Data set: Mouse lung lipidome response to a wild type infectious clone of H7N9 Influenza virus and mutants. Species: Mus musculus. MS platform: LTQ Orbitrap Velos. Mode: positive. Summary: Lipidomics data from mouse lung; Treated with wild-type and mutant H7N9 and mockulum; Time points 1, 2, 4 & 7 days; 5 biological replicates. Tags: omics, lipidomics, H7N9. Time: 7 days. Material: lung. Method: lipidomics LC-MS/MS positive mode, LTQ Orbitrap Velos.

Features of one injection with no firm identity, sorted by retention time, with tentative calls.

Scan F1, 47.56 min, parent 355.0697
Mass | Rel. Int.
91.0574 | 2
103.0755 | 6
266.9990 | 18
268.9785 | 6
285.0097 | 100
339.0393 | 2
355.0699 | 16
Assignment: Reads as siloxane background ion.

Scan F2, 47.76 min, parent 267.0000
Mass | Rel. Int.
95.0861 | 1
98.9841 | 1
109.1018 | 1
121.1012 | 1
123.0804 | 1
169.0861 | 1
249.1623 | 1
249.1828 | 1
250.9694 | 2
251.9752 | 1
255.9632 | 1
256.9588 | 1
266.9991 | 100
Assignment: Reads as inorganic or metal-containing ion.

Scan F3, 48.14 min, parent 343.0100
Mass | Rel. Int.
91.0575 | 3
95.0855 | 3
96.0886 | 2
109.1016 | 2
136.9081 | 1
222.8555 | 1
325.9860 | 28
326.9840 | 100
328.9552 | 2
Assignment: Reads as inorganic or metal-containing ion.

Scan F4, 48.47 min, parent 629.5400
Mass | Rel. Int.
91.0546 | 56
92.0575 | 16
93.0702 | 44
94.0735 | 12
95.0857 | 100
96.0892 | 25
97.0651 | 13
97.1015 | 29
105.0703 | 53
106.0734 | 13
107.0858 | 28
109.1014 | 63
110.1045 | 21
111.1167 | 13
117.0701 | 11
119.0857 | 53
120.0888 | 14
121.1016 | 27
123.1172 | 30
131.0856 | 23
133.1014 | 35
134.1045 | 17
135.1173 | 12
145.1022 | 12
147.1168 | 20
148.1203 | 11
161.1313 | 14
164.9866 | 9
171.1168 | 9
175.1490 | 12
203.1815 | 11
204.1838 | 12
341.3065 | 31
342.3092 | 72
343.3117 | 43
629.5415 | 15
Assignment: Low-mass fragments fit 171.1168 C13H15+, 147.1168 C11H15+, 135.1173 C10H15+, 133.1014 C10H13+, 131.0856 C10H11+, 123.1172 C9H15+, 121.1016 C9H13+, 119.0857 C9H11+, 117.0701 C9H9+, 111.1167 C8H15+, 109.1014 C8H13+, 107.0858 C8H11+, 105.0703 C8H9+, 97.1015 C7H13+, 97.0651 C6H9O+, 95.0857 C7H11+, 93.0702 C7H9+, 91.0546 C7H7+. Often a marker: 91.0546 (benzyl or tropylium); isomers are possible.

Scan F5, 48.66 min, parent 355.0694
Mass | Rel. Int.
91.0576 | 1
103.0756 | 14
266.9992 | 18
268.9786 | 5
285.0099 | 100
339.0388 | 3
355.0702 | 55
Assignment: Reads as siloxane background ion.

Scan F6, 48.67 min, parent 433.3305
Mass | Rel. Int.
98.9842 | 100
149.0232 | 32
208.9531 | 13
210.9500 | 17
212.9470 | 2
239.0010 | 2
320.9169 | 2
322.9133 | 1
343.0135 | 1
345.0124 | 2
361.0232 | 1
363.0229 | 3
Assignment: Best ion formula, uncertain: C27H45O4+. A better scan would help confirm this. Some main peaks are unassigned, so the spectrum may be mixed.

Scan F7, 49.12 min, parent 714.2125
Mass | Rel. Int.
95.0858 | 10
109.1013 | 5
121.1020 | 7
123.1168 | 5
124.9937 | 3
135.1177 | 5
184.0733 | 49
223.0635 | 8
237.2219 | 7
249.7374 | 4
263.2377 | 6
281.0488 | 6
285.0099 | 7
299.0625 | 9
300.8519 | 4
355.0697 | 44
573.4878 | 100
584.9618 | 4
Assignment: Reads as siloxane background ion. A better scan would help confirm this.

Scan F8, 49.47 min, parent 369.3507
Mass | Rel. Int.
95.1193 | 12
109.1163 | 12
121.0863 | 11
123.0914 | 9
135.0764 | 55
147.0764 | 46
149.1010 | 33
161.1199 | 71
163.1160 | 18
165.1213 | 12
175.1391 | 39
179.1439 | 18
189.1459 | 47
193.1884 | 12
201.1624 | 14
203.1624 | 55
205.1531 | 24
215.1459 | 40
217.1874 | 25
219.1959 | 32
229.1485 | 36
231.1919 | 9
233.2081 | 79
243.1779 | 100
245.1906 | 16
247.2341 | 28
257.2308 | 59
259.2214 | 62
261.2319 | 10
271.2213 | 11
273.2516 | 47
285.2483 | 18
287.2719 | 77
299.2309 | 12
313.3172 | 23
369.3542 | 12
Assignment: Ion formula C27H45+; adduct and structure open. A better scan would help confirm this. Some main peaks are unassigned, so the spectrum may be mixed.

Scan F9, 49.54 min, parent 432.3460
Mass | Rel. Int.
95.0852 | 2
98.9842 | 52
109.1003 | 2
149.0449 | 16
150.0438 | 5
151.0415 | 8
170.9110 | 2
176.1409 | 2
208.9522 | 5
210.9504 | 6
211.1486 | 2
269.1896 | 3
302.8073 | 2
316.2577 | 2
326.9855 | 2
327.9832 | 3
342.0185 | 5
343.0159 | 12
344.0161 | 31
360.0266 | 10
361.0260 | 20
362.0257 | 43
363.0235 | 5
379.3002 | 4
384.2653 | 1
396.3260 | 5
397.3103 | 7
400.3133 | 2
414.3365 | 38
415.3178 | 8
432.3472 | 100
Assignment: Best ion formula, uncertain: C27H46NO3+. Some main peaks are unassigned, so the spectrum may be mixed.

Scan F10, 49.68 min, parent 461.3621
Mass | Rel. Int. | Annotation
101.9721 | 2 | 
112.1063 | 2 | 
121.1000 | 3 | 
123.0813 | 4 | 
131.0846 | 3 | 
137.0958 | 3 | 
149.0233 | 100 | C8H5O3+
184.0733 | 10 | 
341.3028 | 5 | 
387.1693 | 6 | 
419.4531 | 3 | 
443.4170 | 4 | 
452.8248 | 3 | 
Assignment: Best ion formula, uncertain: C29H49O4+. Likely class: Benzene and substituted derivatives.
Structure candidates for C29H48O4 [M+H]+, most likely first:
1-O-decyl 2-O-undecyl benzene-1,2-dicarboxylate, CCCCCCCCCCCOC(=O)c1ccccc1C(=O)OCCCCCCCCCC (18%)
1-O-decyl 2-O-(9-methyldecyl) benzene-1,2-dicarboxylate, CCCCCCCCCCOC(=O)c1ccccc1C(=O)OCCCCCCCCC(C)C (9%)
2-O-(8-methylnonyl) 1-O-undecyl benzene-1,2-dicarboxylate, CCCCCCCCCCCOC(=O)c1ccccc1C(=O)OCCCCCCCC(C)C (6%)
other (67%)

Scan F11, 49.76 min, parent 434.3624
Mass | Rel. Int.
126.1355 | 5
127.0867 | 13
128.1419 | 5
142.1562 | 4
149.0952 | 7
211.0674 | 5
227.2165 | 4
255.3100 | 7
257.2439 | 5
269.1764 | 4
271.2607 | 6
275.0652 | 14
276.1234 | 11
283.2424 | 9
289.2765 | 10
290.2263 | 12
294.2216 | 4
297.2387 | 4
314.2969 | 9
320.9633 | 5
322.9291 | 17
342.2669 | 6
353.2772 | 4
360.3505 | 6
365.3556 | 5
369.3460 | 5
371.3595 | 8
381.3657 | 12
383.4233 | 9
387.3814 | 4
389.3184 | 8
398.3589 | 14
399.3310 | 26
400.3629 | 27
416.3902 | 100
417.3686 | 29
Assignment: Best ion formula, uncertain: C27H48NO3+. Some main peaks are unassigned, so the spectrum may be mixed.

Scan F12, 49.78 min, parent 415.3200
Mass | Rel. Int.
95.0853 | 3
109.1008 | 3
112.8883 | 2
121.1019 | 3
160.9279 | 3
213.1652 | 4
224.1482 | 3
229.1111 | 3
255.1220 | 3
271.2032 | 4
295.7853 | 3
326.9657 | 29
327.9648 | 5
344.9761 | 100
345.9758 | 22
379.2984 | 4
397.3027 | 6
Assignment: Best ion formula, uncertain: C27H43O3+. Some main peaks are unassigned, so the spectrum may be mixed.

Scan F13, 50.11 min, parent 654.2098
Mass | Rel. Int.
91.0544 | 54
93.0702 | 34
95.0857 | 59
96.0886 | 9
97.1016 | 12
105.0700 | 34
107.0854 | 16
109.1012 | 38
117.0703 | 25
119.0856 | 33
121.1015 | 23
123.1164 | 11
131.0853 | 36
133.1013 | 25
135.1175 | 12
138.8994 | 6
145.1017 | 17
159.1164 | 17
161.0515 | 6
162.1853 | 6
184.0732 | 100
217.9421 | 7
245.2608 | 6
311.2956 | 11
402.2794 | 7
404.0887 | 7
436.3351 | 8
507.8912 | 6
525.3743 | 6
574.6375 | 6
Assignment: Low-mass fragments fit 159.1164 C12H15+, 145.1017 C11H13+, 135.1175 C10H15+, 133.1013 C10H13+, 131.0853 C10H11+, 123.1164 C9H15+, 121.1015 C9H13+, 119.0856 C9H11+, 117.0703 C9H9+, 109.1012 C8H13+, 107.0854 C8H11+, 105.0700 C8H9+, 97.1016 C7H13+, 95.0857 C7H11+, 93.0702 C7H9+, 91.0544 C7H7+. Often a marker: 91.0544 (benzyl or tropylium); isomers are possible.

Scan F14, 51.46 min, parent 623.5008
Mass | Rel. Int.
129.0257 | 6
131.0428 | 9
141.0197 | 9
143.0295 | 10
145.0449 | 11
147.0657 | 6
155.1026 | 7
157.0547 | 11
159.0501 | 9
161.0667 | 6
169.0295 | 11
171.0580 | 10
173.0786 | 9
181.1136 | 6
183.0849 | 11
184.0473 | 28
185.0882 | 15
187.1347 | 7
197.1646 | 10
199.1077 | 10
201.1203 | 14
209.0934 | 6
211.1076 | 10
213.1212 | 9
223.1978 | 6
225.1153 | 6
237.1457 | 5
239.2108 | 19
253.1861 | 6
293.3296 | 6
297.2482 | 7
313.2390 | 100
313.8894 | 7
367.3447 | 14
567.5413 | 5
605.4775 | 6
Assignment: Ion formula C41H67O4+; adduct and structure open. A better scan would help confirm this.

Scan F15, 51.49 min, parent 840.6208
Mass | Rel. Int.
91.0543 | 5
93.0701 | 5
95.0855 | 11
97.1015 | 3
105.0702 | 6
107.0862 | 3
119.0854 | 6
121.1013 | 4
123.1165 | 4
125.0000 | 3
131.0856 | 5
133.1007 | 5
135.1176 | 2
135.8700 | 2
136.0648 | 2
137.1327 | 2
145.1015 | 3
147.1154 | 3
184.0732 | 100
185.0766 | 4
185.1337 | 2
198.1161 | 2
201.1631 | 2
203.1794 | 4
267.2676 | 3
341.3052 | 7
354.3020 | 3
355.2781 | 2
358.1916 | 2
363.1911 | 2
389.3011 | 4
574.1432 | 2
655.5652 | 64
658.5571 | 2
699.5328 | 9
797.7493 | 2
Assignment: Low-mass fragments fit 133.1007 C10H13+, 131.0856 C10H11+, 119.0854 C9H11+, 105.0702 C8H9+, 95.0855 C7H11+, 93.0701 C7H9+.

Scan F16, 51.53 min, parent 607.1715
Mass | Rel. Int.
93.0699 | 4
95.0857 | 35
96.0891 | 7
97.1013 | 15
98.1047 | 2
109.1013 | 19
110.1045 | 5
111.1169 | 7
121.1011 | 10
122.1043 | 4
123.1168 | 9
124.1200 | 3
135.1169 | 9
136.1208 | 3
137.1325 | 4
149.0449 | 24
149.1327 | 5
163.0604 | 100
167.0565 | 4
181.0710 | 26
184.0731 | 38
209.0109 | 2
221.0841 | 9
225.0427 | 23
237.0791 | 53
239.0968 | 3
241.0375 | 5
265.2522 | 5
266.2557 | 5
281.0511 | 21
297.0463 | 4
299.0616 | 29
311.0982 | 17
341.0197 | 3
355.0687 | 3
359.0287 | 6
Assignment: Low-mass fragments fit 149.1327 C11H17+, 135.1169 C10H15+, 123.1168 C9H15+, 121.1011 C9H13+, 111.1169 C8H15+, 109.1013 C8H13+, 97.1013 C7H13+, 95.0857 C7H11+.
